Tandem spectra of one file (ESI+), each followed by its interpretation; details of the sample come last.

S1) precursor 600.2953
58.996, int 19 <C2H3S+>
67.055, int 8 <C5H7+>
76.022, int 77 <C2H6NS+>
81.071, int 11 <C6H9+>
84.045, int 12 <C4H6NO+>
93.070, int 9 <C7H9+>
105.070, int 9 <C8H9+>
116.017, int 23 <C4H6NOS+>
133.101, int 7 <C10H13+>
142.032, int 8 <C6H8NOS+>
144.012, int 12 <C5H6NO2S+>
162.022, int 43 <C5H8NO3S+>
179.049, int 100 <C5H11N2O3S+>
233.059, int 14 <C8H13N2O4S+>
275.201, int 32 <C18H27O2+>
293.211, int 21 <C18H29O3+>
308.091, int 27 <C10H18N3O6S+>
368.225, int 9
Interpretation: Best ion formula, uncertain: C28H46N3O9S+. Class: Carboxylic acids and derivatives. CE 27.5.

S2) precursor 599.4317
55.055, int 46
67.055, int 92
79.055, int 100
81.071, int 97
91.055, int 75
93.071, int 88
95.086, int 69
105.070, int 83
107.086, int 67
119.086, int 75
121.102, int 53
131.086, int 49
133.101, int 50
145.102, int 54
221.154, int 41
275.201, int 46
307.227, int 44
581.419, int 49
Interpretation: Low-mass fragments fit 145.102 C11H13+, 133.101 C10H13+, 131.086 C10H11+, 121.102 C9H13+, 119.086 C9H11+, 107.086 C8H11+, 105.070 C8H9+, 95.086 C7H11+, 93.071 C7H9+, 91.055 C7H7+, 81.071 C6H9+, 79.055 C6H7+. Possible markers: 91.055 (benzyl or tropylium). No formula scored well. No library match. CE 27.5.

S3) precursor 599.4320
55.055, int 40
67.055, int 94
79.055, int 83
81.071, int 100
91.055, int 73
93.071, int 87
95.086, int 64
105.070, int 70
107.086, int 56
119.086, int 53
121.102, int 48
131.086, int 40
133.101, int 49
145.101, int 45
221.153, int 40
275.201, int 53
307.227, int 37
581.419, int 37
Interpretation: Low-mass fragments fit 145.101 C11H13+, 133.101 C10H13+, 131.086 C10H11+, 121.102 C9H13+, 119.086 C9H11+, 107.086 C8H11+, 105.070 C8H9+, 95.086 C7H11+, 93.071 C7H9+, 91.055 C7H7+, 81.071 C6H9+, 79.055 C6H7+. Possible markers: 91.055 (benzyl or tropylium). No formula scored well. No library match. CE 27.5.

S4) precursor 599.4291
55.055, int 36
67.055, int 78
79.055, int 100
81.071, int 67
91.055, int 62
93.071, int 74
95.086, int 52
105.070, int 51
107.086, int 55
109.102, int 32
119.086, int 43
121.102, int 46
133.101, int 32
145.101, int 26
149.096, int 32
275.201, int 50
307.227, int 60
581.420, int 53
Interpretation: Mass differences fit H2O to 581.420. Low-mass fragments fit 149.096 C10H13O+, 145.101 C11H13+, 133.101 C10H13+, 121.102 C9H13+, 119.086 C9H11+, 109.102 C8H13+, 107.086 C8H11+, 105.070 C8H9+, 95.086 C7H11+, 93.071 C7H9+, 91.055 C7H7+, 81.071 C6H9+, 79.055 C6H7+. Possible markers: 91.055 (benzyl or tropylium). No formula scored well. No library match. CE 27.5.

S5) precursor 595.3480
67.055, int 33 <C5H7+>
69.034, int 47 <C4H5O+>
81.071, int 70 <C6H9+>
85.029, int 100 <C4H5O2+>
91.055, int 31 <C7H7+>
93.070, int 51 <C7H9+>
95.086, int 69 <C7H11+>
97.029, int 36 <C5H5O2+>
105.070, int 45 <C8H9+>
107.086, int 54 <C8H11+>
109.102, int 57 <C8H13+>
119.086, int 54 <C9H11+>
121.102, int 46 <C9H13+>
145.101, int 36 <C11H13+>
147.117, int 33 <C11H15+>
159.117, int 42 <C12H15+>
161.133, int 33 <C12H17+>
433.296, int 69 <C26H41O5+>
Interpretation: Best ion formula, uncertain: C32H51O10+. CE 27.5.

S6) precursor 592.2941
81.071, int 29 <C6H9+>
95.086, int 31 <C7H11+>
105.070, int 35 <C8H9+>
107.086, int 33 <C8H11+>
122.027, int 34 <C3H8NO2S+>
123.081, int 76 <C8H11O+>
125.096, int 33 <C8H13O+>
133.101, int 27 <C10H13+>
143.086, int 32 <C11H11+>
169.087, int 64 <C9H13O3+>
171.081, int 100 <C12H11O+>
263.143, int 77 <C19H19O+>
267.174, int 80 <C19H23O+>
281.154, int 27 <C19H21O2+>
289.159, int 40 <C21H21O+>
399.232, int 28 <C28H31O2+>
417.243, int 44 <C28H33O3+>
435.253, int 38 <C28H35O4+>
Interpretation: Best ion formula, uncertain: C31H46NO8S+. CE 27.5.

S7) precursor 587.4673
55.055, int 26 <C4H7+>
67.055, int 61 <C5H7+>
69.071, int 29 <C5H9+>
79.055, int 40 <C6H7+>
81.071, int 65 <C6H9+>
91.055, int 28 <C7H7+>
93.070, int 42 <C7H9+>
95.086, int 48 <C7H11+>
105.070, int 28 <C8H9+>
107.086, int 23 <C8H11+>
109.102, int 19 <C8H13+>
119.086, int 26 <C9H11+>
121.101, int 22 <C9H13+>
131.086, int 15 <C10H11+>
133.101, int 20 <C10H13+>
147.117, int 15 <C11H15+>
569.457, int 18 <C37H61O4+ (loss of H2O)>
587.467, int 100 <C37H63O5+ (precursor)>
Interpretation: Best ion formula, uncertain: C37H63O5+. CE 27.5.

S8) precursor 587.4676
55.055, int 34 <C4H7+>
67.055, int 84 <C5H7+>
69.071, int 42 <C5H9+>
79.055, int 65 <C6H7+>
81.071, int 87 <C6H9+>
83.086, int 27 <C6H11+>
91.055, int 45 <C7H7+>
93.071, int 56 <C7H9+>
95.086, int 71 <C7H11+>
105.070, int 41 <C8H9+>
107.086, int 36 <C8H11+>
109.102, int 32 <C8H13+>
119.086, int 35 <C9H11+>
121.102, int 32 <C9H13+>
133.102, int 31 <C10H13+>
135.117, int 23 <C10H15+>
335.257, int 24
587.469, int 100 <C37H63O5+ (precursor)>
Interpretation: Best ion formula, uncertain: C37H63O5+. CE 27.5.

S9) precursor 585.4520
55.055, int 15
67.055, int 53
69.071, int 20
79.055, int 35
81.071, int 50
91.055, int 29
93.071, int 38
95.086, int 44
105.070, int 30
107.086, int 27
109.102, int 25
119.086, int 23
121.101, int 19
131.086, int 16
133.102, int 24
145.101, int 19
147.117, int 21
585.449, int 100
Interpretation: Low-mass fragments fit 147.117 C11H15+, 145.101 C11H13+, 133.102 C10H13+, 131.086 C10H11+, 121.101 C9H13+, 119.086 C9H11+, 109.102 C8H13+, 107.086 C8H11+, 105.070 C8H9+, 95.086 C7H11+, 93.071 C7H9+, 91.055 C7H7+, 81.071 C6H9+, 79.055 C6H7+, 69.071 C5H9+. Possible markers: 91.055 (benzyl or tropylium). No formula scored well. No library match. CE 27.5.

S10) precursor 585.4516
55.055, int 19 <C4H7+>
67.055, int 47 <C5H7+>
79.055, int 32 <C6H7+>
81.071, int 58 <C6H9+>
91.055, int 27 <C7H7+>
93.071, int 41 <C7H9+>
95.086, int 43 <C7H11+>
105.070, int 30 <C8H9+>
107.086, int 22 <C8H11+>
109.102, int 23 <C8H13+>
119.086, int 27 <C9H11+>
121.102, int 23 <C9H13+>
131.086, int 21 <C10H11+>
133.102, int 25 <C10H13+>
135.117, int 17 <C10H15+>
145.101, int 19 <C11H13+>
147.117, int 18 <C11H15+>
585.452, int 100 <C37H61O5+ (precursor)>
Interpretation: Best ion formula, uncertain: C37H61O5+. CE 27.5.

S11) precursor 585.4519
55.055, int 21 <C4H7+>
67.055, int 56 <C5H7+>
69.071, int 21 <C5H9+>
79.055, int 41 <C6H7+>
81.071, int 57 <C6H9+>
91.055, int 34 <C7H7+>
93.070, int 44 <C7H9+>
95.086, int 47 <C7H11+>
105.070, int 29 <C8H9+>
107.086, int 28 <C8H11+>
109.102, int 25 <C8H13+>
119.086, int 29 <C9H11+>
121.102, int 20 <C9H13+>
131.086, int 21 <C10H11+>
133.101, int 29 <C10H13+>
145.101, int 22 <C11H13+>
147.117, int 20 <C11H15+>
585.452, int 100 <C37H61O5+ (precursor)>
Interpretation: Best ion formula, uncertain: C37H61O5+. CE 27.5.

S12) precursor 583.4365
55.055, int 24 <C4H7+>
67.055, int 61 <C5H7+>
69.071, int 29 <C5H9+>
79.055, int 57 <C6H7+>
81.071, int 60 <C6H9+>
91.055, int 50 <C7H7+>
93.071, int 57 <C7H9+>
95.086, int 45 <C7H11+>
105.070, int 54 <C8H9+>
107.086, int 33 <C8H11+>
119.086, int 43 <C9H11+>
121.102, int 34 <C9H13+>
131.086, int 37 <C10H11+>
133.101, int 36 <C10H13+>
145.101, int 35 <C11H13+>
147.117, int 24 <C11H15+>
159.117, int 24 <C12H15+>
583.435, int 100 <C37H59O5+ (precursor)>
Interpretation: Best ion formula, uncertain: C37H59O5+. CE 27.5.

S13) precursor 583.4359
55.055, int 15 <C4H7+>
67.055, int 33 <C5H7+>
79.055, int 29 <C6H7+>
81.071, int 34 <C6H9+>
91.055, int 27 <C7H7+>
93.070, int 28 <C7H9+>
95.086, int 26 <C7H11+>
105.070, int 27 <C8H9+>
107.086, int 20 <C8H11+>
119.086, int 23 <C9H11+>
121.101, int 14 <C9H13+>
131.086, int 22 <C10H11+>
133.101, int 23 <C10H13+>
145.101, int 22 <C11H13+>
147.117, int 15 <C11H15+>
157.101, int 15 <C12H13+>
171.117, int 14 <C13H15+>
583.436, int 100 <C37H59O5+ (precursor)>
Interpretation: Best ion formula, uncertain: C37H59O5+. CE 27.5.

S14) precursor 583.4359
55.055, int 19 <C4H7+>
67.055, int 50 <C5H7+>
79.055, int 48 <C6H7+>
81.071, int 55 <C6H9+>
91.055, int 46 <C7H7+>
93.070, int 53 <C7H9+>
95.086, int 38 <C7H11+>
105.070, int 44 <C8H9+>
107.086, int 26 <C8H11+>
119.086, int 43 <C9H11+>
121.102, int 27 <C9H13+>
131.086, int 29 <C10H11+>
133.101, int 33 <C10H13+>
145.101, int 30 <C11H13+>
147.117, int 24 <C11H15+>
159.117, int 21 <C12H15+>
541.244, int 22
583.436, int 100 <C37H59O5+ (precursor)>
Interpretation: Best ion formula, uncertain: C37H59O5+. CE 27.5.

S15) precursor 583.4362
55.055, int 17 <C4H7+>
67.055, int 31 <C5H7+>
79.055, int 30 <C6H7+>
81.071, int 37 <C6H9+>
91.055, int 29 <C7H7+>
93.070, int 30 <C7H9+>
95.086, int 29 <C7H11+>
105.070, int 31 <C8H9+>
107.086, int 19 <C8H11+>
119.086, int 24 <C9H11+>
121.101, int 17 <C9H13+>
131.086, int 26 <C10H11+>
133.101, int 26 <C10H13+>
145.101, int 24 <C11H13+>
147.117, int 14 <C11H15+>
157.102, int 15 <C12H13+>
159.117, int 18 <C12H15+>
583.435, int 100 <C37H59O5+ (precursor)>
Interpretation: Best ion formula, uncertain: C37H59O5+. CE 27.5.

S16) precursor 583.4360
55.055, int 21 <C4H7+>
67.055, int 50 <C5H7+>
79.055, int 44 <C6H7+>
81.071, int 49 <C6H9+>
91.055, int 45 <C7H7+>
93.070, int 52 <C7H9+>
95.086, int 38 <C7H11+>
105.070, int 43 <C8H9+>
107.086, int 27 <C8H11+>
119.086, int 36 <C9H11+>
121.102, int 23 <C9H13+>
131.086, int 29 <C10H11+>
133.101, int 31 <C10H13+>
145.101, int 30 <C11H13+>
147.117, int 27 <C11H15+>
159.117, int 21 <C12H15+>
541.246, int 25
583.436, int 100 <C37H59O5+ (precursor)>
Interpretation: Best ion formula, uncertain: C37H59O5+. CE 27.5.

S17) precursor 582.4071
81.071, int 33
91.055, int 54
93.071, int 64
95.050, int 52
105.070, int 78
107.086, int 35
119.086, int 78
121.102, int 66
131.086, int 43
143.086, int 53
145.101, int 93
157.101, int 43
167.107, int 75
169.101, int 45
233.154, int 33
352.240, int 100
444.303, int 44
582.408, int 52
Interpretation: Low-mass fragments fit 169.101 C13H13+, 157.101 C12H13+, 145.101 C11H13+, 143.086 C11H11+, 131.086 C10H11+, 121.102 C9H13+, 119.086 C9H11+, 107.086 C8H11+, 105.070 C8H9+, 95.050 C6H7O+, 93.071 C7H9+, 91.055 C7H7+, 81.071 C6H9+. Possible markers: 91.055 (benzyl or tropylium). No formula scored well. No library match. CE 27.5.

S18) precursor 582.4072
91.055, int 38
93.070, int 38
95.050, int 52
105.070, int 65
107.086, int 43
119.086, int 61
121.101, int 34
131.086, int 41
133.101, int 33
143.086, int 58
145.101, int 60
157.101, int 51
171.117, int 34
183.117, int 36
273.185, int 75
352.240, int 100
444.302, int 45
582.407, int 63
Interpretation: Low-mass fragments fit 171.117 C13H15+, 157.101 C12H13+, 145.101 C11H13+, 143.086 C11H11+, 133.101 C10H13+, 131.086 C10H11+, 121.101 C9H13+, 119.086 C9H11+, 107.086 C8H11+, 105.070 C8H9+, 95.050 C6H7O+, 93.070 C7H9+, 91.055 C7H7+. Possible markers: 91.055 (benzyl or tropylium). No formula scored well. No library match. CE 27.5.

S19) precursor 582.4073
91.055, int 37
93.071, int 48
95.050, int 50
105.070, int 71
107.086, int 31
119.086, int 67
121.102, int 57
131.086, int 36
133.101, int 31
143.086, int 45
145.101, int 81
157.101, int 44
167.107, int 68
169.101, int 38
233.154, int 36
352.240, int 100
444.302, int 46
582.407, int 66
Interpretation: Low-mass fragments fit 169.101 C13H13+, 157.101 C12H13+, 145.101 C11H13+, 143.086 C11H11+, 133.101 C10H13+, 131.086 C10H11+, 121.102 C9H13+, 119.086 C9H11+, 107.086 C8H11+, 105.070 C8H9+, 95.050 C6H7O+, 93.071 C7H9+, 91.055 C7H7+. Possible markers: 91.055 (benzyl or tropylium). Ranked ion formulas (unconfirmed): C36H57NO3P+ (score 0.09, explains 100%). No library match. CE 27.5.

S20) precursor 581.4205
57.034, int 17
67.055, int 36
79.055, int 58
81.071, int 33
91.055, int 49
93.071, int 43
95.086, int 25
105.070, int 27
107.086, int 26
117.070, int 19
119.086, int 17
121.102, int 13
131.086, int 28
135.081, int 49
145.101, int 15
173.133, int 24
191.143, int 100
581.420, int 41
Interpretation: Ranked ion formulas (unconfirmed): C37H57O5+ (score 0.77, explains 87%). If C37H57O5+: fragments: 191.143 C13H19O+, 173.133 C13H17+, 145.101 C11H13+, 135.081 C9H11O+, 131.086 C10H11+, 121.102 C9H13+, 119.086 C9H11+, 117.070 C9H9+, 107.086 C8H11+, 105.070 C8H9+, 95.086 C7H11+, 93.071 C7H9+, 91.055 C7H7+, 81.071 C6H9+, 79.055 C6H7+, 67.055 C5H7+, 57.034 C3H5O+. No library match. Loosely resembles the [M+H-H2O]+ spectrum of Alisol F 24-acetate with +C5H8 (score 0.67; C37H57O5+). CE 27.5.

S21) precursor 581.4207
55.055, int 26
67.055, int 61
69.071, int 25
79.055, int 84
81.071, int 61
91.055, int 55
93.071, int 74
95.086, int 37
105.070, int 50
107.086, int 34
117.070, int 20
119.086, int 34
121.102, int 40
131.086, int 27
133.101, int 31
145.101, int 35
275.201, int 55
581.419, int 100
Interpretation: Ranked ion formulas (unconfirmed): C37H57O5+ (score 0.72, explains 86%). If C37H57O5+: assigned ions: 275.201 C18H27O2+, 145.101 C11H13+, 133.101 C10H13+, 131.086 C10H11+, 121.102 C9H13+, 119.086 C9H11+, 117.070 C9H9+, 107.086 C8H11+, 105.070 C8H9+, 95.086 C7H11+, 93.071 C7H9+, 91.055 C7H7+, 81.071 C6H9+, 79.055 C6H7+, 69.071 C5H9+, 67.055 C5H7+, 55.055 C4H7+. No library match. CE 27.5.

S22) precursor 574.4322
55.055, int 33 <C4H7+>
57.071, int 29 <C4H9+>
67.055, int 30 <C5H7+>
69.071, int 37 <C5H9+>
79.055, int 26 <C6H7+>
81.034, int 60 <C5H5O+>
81.070, int 26 <C6H9+>
83.086, int 36 <C6H11+>
87.045, int 61 <C4H7O2+>
91.055, int 22 <C7H7+>
93.071, int 22 <C7H9+>
95.050, int 18 <C6H7O+>
95.086, int 24 <C7H11+>
119.086, int 19 <C9H11+>
193.122, int 18 <C12H17O2+>
267.159, int 100 <C15H23O4+>
311.258, int 68 <C19H35O3+>
503.373, int 69 <C31H51O5+ (loss of H9NO3)>
Interpretation: Best ion formula, uncertain: C31H60NO8+. CE 27.5.

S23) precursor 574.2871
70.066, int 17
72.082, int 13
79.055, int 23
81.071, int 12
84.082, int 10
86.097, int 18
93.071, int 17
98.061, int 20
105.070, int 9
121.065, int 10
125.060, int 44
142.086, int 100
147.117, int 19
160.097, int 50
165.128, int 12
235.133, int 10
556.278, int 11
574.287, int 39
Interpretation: Mass differences fit H2O to 556.278. Ranked ion formulas (unconfirmed): C27H44NO12+ (score 0.83, explains 91%). If C27H44NO12+: fragments: 556.278 C27H42NO11+, 235.133 C14H19O3+, 165.128 C11H17O+, 160.097 C7H14NO3+, 147.117 C11H15+, 142.086 C7H12NO2+, 125.060 C7H9O2+, 121.065 C8H9O+, 105.070 C8H9+, 98.061 C5H8NO+, 93.071 C7H9+, 86.097 C5H12N+, 84.082 C5H10N+, 81.071 C6H9+, 79.055 C6H7+, 72.082 C4H10N+, 70.066 C4H8N+. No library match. CE 27.5.

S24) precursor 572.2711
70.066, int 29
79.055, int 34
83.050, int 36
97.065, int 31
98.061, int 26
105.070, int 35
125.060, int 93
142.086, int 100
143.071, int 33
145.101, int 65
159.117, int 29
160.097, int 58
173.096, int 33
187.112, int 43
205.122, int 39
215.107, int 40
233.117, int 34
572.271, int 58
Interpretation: Ranked ion formulas (unconfirmed): C27H42NO12+ (score 0.89, explains 96%). If C27H42NO12+: peaks explained: 233.117 C14H17O3+, 215.107 C14H15O2+, 205.122 C13H17O2+, 187.112 C13H15O+, 173.096 C12H13O+, 160.097 C7H14NO3+, 159.117 C12H15+, 145.101 C11H13+, 143.071 C7H11O3+, 142.086 C7H12NO2+, 125.060 C7H9O2+, 105.070 C8H9+, 98.061 C5H8NO+, 97.065 C6H9O+, 83.050 C5H7O+, 79.055 C6H7+, 70.066 C4H8N+. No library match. CE 27.5.

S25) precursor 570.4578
57.071, int 54 <C4H9+>
67.055, int 5 <C5H7+>
69.071, int 9 <C5H9+>
71.086, int 53 <C5H11+>
73.066, int 6 <C4H9O+>
79.055, int 6 <C6H7+>
81.071, int 5 <C6H9+>
85.102, int 35 <C6H13+>
87.045, int 6 <C4H7O2+>
89.060, int 100 <C4H9O2+>
99.117, int 6 <C7H15+>
113.133, int 7 <C8H17+>
117.092, int 6 <C6H13O2+>
133.086, int 66 <C6H13O3+>
177.112, int 26 <C8H17O4+>
221.139, int 6 <C10H21O5+>
371.227, int 12
553.430, int 9
Interpretation: [M+NH4]+ of C29H60O9; a weak lead is CCCCCCCCCCCCCOCCOCCOCCOCCOCCOCCOCCOCCO or something close to it. Class: Organooxygen compounds. CE 27.5.
Ranked candidates for C29H60O9 [M+NH4]+: CCCCCCCCCCCCCOCCOCCOCCOCCOCCOCCOCCOCCO, p=41% | CC(C)CCCCCCCCCCOCCOCCOCCOCCOCCOCCOCCOCCO, p=10% | not listed, p=49%

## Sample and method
Source given for the study: Lycium chinense
Acquired on: Q Exactive
Dataset: Reference metabolome of Lycium chinense, several tissues, redundant spectra removed
